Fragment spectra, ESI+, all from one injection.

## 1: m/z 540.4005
70.066 35 C4H8N+
84.045 23 C4H6NO+
89.060 13
97.077 3
102.055 42 C4H8NO2+
115.087 100 C5H11N2O+
226.119 4 C10H16N3O3+
270.083 24
288.093 27
296.294 7
Interpretation: Tentative composition C29H54N3O6+. tR 5.9 min.
Possible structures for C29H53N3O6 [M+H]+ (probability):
  CCCCCCCCC=CCCCCCCCCC(=O)NC(CCC(=O)O)C(=O)NC(CCCN)C(=O)O (in silico) (0.11)
  not listed (0.89)

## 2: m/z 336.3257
55.055 40 C4H7+
57.071 36 C4H9+
67.055 46 C5H7+
69.071 75 C5H9+
71.086 20 C5H11+
79.055 10 C6H7+
81.070 90 C6H9+
83.086 62 C6H11+
85.102 10 C6H13+
86.061 9 C4H8NO+
91.055 11 C7H7+
93.071 23 C7H9+
95.086 100 C7H11+
97.065 14 C6H9O+
97.102 49 C7H13+
100.076 13 C5H10NO+
107.086 13 C8H11+
109.101 50 C8H13+
111.081 11 C7H11O+
111.117 14 C8H15+
114.092 12 C6H12NO+
119.086 15 C9H11+
121.102 25 C9H13+
123.117 31 C9H15+
128.107 7 C7H14NO+
133.101 18 C10H13+
135.117 18 C10H15+
137.133 10 C10H17+
147.117 13 C11H15+
149.133 12 C11H17+
161.133 11 C12H17+
219.119 9
219.145 16
301.289 24 C22H37+
319.299 34 C22H39O+
336.325 11 C22H42NO+ precursor
Interpretation: A weak lead: FA 22:2 amide, C22H41NO, [M+H]+. tR 6.0 min.

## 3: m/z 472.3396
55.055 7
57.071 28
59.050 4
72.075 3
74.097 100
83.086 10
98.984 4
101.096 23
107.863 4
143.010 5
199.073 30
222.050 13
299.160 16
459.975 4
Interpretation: Fragments with one fitting formula: 101.096 C6H13O+, 83.086 C6H11+, 74.097 C4H12N+, 55.055 C4H7+. Ranked ion formulas (unconfirmed): C22H51NO7P+, score 0.10. tR 5.7 min.

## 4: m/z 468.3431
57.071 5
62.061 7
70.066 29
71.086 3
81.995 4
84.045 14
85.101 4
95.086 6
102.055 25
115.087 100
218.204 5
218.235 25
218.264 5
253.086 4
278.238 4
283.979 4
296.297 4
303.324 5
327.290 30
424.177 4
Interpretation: Ranked ion formulas (unconfirmed): C25H46N3O5+, score 0.64. If right, neutral C25H45N3O5, [M+H]+. Assuming C25H46N3O5+: main product ions: 327.290 C20H39O3+, 115.087 C5H11N2O+, 102.055 C4H8NO2+, 95.086 C7H11+, 84.045 C4H6NO+, 70.066 C4H8N+, 62.061 C2H8NO+, 57.071 C4H9+. tR 5.6 min.

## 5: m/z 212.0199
69.070 6
76.882 4
81.070 6 C6H9+
83.086 5
149.133 7
165.978 10 C7H4NS2+
166.159 6
167.994 100 C7H6NS2+
169.106 4
185.031 4
194.009 68 C9H8NS2+
212.020 71 C9H10NOS2+ precursor
Interpretation: [M+H]+ of C9H9NOS2, probably 2-(1,3-benzothiazol-2-ylsulfanyl)ethanol, OCCSc1nc2ccccc2s1. Class: Benzothiazoles. tR 3.6 min.
Possible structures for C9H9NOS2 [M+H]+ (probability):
  2-(1,3-benzothiazol-2-ylsulfanyl)ethanol, OCCSc1nc2ccccc2s1 (0.78)
  not listed (0.22)

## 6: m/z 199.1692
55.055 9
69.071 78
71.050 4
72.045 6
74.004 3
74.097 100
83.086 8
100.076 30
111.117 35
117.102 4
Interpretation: The ion is C12H23O2+. tR 6.0 min.

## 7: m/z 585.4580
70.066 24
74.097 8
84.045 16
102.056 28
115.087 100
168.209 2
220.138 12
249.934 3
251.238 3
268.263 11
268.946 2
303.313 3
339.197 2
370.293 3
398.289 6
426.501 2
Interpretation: Fragments with one fitting formula: 115.087 C5H11N2O+, 102.056 C4H8NO2+, 84.045 C4H6NO+, 74.097 C4H12N+, 70.066 C4H8N+. Often a marker: 84.045 (glutamate or glutamine fragment), 70.066 (proline immonium); isomers are possible. Ranked ion formulas (unconfirmed): C31H61N4O6+, score 0.14. tR 5.6 min.

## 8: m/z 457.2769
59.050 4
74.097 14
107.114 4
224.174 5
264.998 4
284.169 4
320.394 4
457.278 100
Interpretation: The ion is C22H42NaO8+. Another ion of the same compound would help confirm this. tR 5.7 min.

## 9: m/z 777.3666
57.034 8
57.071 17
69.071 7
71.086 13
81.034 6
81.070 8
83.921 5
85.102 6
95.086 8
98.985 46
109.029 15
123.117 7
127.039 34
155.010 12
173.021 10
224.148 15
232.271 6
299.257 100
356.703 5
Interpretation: Fragments with one fitting formula: 127.039 C6H7O3+, 123.117 C9H15+, 109.029 C6H5O2+, 95.086 C7H11+, 85.102 C6H13+, 81.070 C6H9+, 71.086 C5H11+, 57.034 C3H5O+. tR 5.7 min.

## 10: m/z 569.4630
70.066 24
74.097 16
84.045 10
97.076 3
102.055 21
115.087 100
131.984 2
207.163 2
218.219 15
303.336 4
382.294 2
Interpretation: Fragments with one fitting formula: 115.087 C5H11N2O+, 102.055 C4H8NO2+, 74.097 C4H12N+. tR 5.9 min.

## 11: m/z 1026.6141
72.081 16 C4H10N+
84.045 33 C4H6NO+
86.097 100 C5H12N+
102.055 21 C4H8NO2+
104.053 37 C4H10NS+
130.050 9 C5H8NO3+
132.102 6 C6H14NO2+
169.134 5 C9H17N2O+
172.115 13 C9H18NS+
185.165 9 C10H21N2O+
195.174 6 C13H23O+
199.181 10 C11H23N2O+
201.123 27 C9H17N2O3+
212.202 7 C13H26NO+
217.137 37 C10H21N2OS+
217.875 43
227.174 7
229.118 12 C8H15N5O3+•
230.214 5
245.132 26
296.226 7
303.324 7 C15H39N6+
314.230 6 C13H28N7O2+
324.219 25
328.186 14
342.231 22 C21H30N2O2+•
346.141 6
413.221 5
455.251 5
455.314 7
457.260 5
459.225 16
473.267 7
572.313 5
586.352 6 C29H52N3O7S+
703.402 8
Interpretation: Ion C50H88N7O13S+, likely [M+H]+ of C50H87N7O13S; structure open. tR 6.0 min.

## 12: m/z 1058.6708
151.077 4
224.157 9 C17H20+•
320.230 14 C13H30N5O4+
325.809 4
368.189 4
374.225 5 C12H32N5O8+
381.798 4
391.268 20
463.250 8
481.261 17
488.553 5
594.352 6
671.470 10
707.427 6 C39H60N2NaO8+
742.503 13
814.480 10 C37H69N5NaO13+
832.504 6
945.575 11 C46H80N7NaO12+•
1058.671 100 C53H93N7NaO13+ precursor
Interpretation: Ion C53H93N7NaO13+, likely [M+Na]+ of C53H93N7O13; structure open. Class: Peptidomimetics. tR 5.3 min.
Possible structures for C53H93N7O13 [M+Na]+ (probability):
  Surfactin C, CC(C)CCCCCCCCCC1CC(O)=NC(CCC(=O)O)C(O)=NC(CC(C)C)C(O)=NC(CC(C)C)C(O)=NC(C(C)C)C(O)=NC(CC(=O)O)C(O)=NC(CC(C)C)C(O)=NC(CC(C)C)C(=O)O1 (0.18)
  CC(C)CCCCCCCCCCC1OC(=O)C(CC(C)C)NC(=O)C(CC(C)C)NC(=O)C(CC(=O)O)NC(=O)C(C(C)C)NC(=O)C(CC(C)C)NC(=O)C(CC(C)C)NC(=O)C(CCC(=O)O)NC1=O (0.10)
  CCCCCCCCCCCCC1CC(=O)NC(CCC(=O)O)C(=O)NC(CC(C)C)C(=O)NC(CC(C)C)C(=O)NC(C(C)C)C(=O)NC(CC(=O)O)C(=O)NC(CC(C)C)C(=O)NC(CC(C)C)C(=O)O1 (0.07)
  CCC(C)CCCCCCCCC1CC(O)=NC(CCC(=O)O)C(O)=NC(CC(C)C)C(O)=NC(CC(C)C)C(O)=NC(C(C)C)C(O)=NC(CC(=O)O)C(O)=NC(CC(C)C)C(O)=NC(CC(C)C)C(=O)O1 (0.06)
  CCC(C)CCCCCCCCC1CC(=O)NC(CCC(=O)O)C(=O)NC(CC(C)C)C(=O)NC(CC(C)C)C(=O)NC(C(C)C)C(=O)NC(CC(=O)O)C(=O)NC(CC(C)C)C(=O)NC(C(C)CC)C(=O)O1 (0.05)
  not listed (0.54)

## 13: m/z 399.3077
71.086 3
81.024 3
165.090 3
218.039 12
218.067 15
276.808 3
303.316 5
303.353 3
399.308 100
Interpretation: The ion is C21H44NaO5+. Another ion of the same compound would help confirm this. tR 5.9 min.

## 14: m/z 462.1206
100.932 4
128.977 4
135.977 5
182.049 100
185.776 4
194.050 38 C7H8N5S+
224.130 12
250.112 73
279.015 5
462.118 11 C16H25N5O7PS+ precursor
Interpretation: [M+H]+ of C16H24N5O7PS, probably 2-methylthio-N(6)-dimethylallyladenine 5'-monophosphate, CSc1nc(NCC=C(C)C)c2ncn(C3OC(COP(=O)(O)O)C(O)C3O)c2n1. Class: Purine nucleotides. tR 4.1 min.
Possible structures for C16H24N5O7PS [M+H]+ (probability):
  2-methylthio-N(6)-dimethylallyladenine 5'-monophosphate, CSc1nc(NCC=C(C)C)c2ncn(C3OC(COP(=O)(O)O)C(O)C3O)c2n1 (0.76)
  not listed (0.24)

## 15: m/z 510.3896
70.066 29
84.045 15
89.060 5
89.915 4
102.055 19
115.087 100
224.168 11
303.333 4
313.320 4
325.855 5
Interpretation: Fragments with one fitting formula: 115.087 C5H11N2O+, 102.055 C4H8NO2+, 89.060 C4H9O2+, 84.045 C4H6NO+, 70.066 C4H8N+. Often a marker: 70.066 (proline immonium); isomers are possible. Ranked ion formulas (unconfirmed): C28H52N3O5+, score 0.41. tR 6.0 min.

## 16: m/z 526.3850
70.066 36 C4H8N+
84.045 29 C4H6NO+
102.056 38 C4H8NO2+
115.087 100 C5H11N2O+
226.120 3
270.082 5
282.279 7 C18H36NO+
288.093 10
300.967 3
303.335 5
463.125 3
Interpretation: Ion C28H52N3O6+, likely [M+H]+ of C28H51N3O6; structure open. tR 5.8 min.

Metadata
Organisms in the study include: Botrytis cinerea, Bacillus subtilis
Mass spectrometer: Q Exactive HF
This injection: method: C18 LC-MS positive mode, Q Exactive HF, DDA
Dataset: Botrytis-Bacillus - Interaction
